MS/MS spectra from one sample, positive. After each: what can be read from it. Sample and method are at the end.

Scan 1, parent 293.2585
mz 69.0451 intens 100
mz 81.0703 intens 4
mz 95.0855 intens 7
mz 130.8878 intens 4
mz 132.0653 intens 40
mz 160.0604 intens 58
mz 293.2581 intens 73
Ion C18H33N2O+, likely [M+H]+ of C18H32N2O; structure open. Observed at 5.5 min.
Annotated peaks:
- 293.2581 = C18H33N2O+ (precursor)
- 95.0855 = C7H11+
- 81.0703 = C6H9+
- 69.0451 = C3H5N2+
Structure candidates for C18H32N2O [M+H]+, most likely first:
- 0.18 CCCCCCCCCCCCCCC(=O)n1ccnc1 (in silico)
- 0.82 other

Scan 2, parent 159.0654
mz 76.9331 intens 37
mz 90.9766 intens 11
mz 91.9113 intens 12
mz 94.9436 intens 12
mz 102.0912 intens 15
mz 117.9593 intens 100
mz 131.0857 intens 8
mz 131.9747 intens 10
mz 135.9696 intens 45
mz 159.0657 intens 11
Likely inorganic or metal-containing ion. A better scan would help confirm this. Observed at 5.5 min.

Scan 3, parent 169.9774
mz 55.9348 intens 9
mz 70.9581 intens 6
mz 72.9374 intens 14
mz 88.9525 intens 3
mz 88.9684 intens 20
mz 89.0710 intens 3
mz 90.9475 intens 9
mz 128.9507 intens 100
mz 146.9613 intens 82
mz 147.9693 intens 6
Likely inorganic or metal-containing ion. Observed at 5.5 min.

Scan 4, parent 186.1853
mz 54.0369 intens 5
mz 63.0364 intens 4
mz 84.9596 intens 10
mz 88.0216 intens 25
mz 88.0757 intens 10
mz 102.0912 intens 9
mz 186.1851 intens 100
Ion C11H24NO+, likely [M+H]+ of C11H23NO; structure open. Observed at 5.5 min.

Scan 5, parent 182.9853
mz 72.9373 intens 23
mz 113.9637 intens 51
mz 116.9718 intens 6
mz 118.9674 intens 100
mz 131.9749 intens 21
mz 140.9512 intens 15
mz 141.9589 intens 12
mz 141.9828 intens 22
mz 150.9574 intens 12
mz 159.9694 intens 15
Likely inorganic or metal-containing ion. Observed at 5.5 min.

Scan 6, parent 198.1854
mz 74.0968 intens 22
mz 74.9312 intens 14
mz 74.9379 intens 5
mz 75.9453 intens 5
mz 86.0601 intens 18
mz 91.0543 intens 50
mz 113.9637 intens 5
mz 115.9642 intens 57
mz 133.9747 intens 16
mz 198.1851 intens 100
Best ion formula, uncertain: C12H24NO+. Observed at 5.5 min.
Annotated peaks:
- 198.1851 = C12H24NO+ (precursor)
- 91.0543 = C7H7+
- 86.0601 = C4H8NO+
- 74.0968 = C4H12N+

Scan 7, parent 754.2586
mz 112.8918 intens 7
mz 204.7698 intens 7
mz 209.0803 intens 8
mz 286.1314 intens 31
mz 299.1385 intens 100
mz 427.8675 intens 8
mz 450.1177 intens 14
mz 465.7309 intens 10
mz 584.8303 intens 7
Candidate ion formulas, none certain: C38H41N3NaO12+, score 0.30. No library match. Observed at 5.5 min.

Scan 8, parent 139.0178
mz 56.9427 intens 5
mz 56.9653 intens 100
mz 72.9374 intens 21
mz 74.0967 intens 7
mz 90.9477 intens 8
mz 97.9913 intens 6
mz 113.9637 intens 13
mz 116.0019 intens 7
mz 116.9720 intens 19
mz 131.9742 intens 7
Likely inorganic or metal-containing ion. Observed at 5.5 min.

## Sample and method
Organism or sample type: Homo sapiens
Mass spectrometer: Q Exactive
Study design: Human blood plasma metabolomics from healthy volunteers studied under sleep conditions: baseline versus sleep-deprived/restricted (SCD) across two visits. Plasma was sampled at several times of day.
Material: blood plasma
Method: C18 positive mode Q Exactive
Extract: methanol-water (4:1)
Sampling clock time: 17:20
Clinical group: sleep deprivation
Time: Visit2
Project: ONR Primary - Human-Plasma
Tags: GNPS, metabolomics, sleep, humans
Repository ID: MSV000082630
